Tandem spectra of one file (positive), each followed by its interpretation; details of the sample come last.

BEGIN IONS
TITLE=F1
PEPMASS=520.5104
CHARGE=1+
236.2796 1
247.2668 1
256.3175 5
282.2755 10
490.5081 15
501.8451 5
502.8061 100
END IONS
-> Likely inorganic or metal-containing ion. This scan alone may not settle the call. Retention 20.9 min.

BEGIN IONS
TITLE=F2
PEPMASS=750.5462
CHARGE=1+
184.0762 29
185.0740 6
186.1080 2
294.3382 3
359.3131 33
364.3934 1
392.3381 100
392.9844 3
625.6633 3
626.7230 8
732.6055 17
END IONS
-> Tentative composition C43H77NO7P+. This scan alone may not settle the call. Retention 21.0 min.

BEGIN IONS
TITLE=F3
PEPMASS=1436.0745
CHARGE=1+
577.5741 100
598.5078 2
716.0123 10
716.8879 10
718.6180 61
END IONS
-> Tentative composition C78H153N2O16P2+. Another ion of the same compound would help confirm this. Much of the strong signal is not assigned to this ion. Retention 21.0 min.

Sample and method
Source: Homo sapiens
MS platform: LTQ Orbitrap Velos
Run details: treatment: GFP plasmid; material: cells; strain: HEK293T; time: 48 h
Data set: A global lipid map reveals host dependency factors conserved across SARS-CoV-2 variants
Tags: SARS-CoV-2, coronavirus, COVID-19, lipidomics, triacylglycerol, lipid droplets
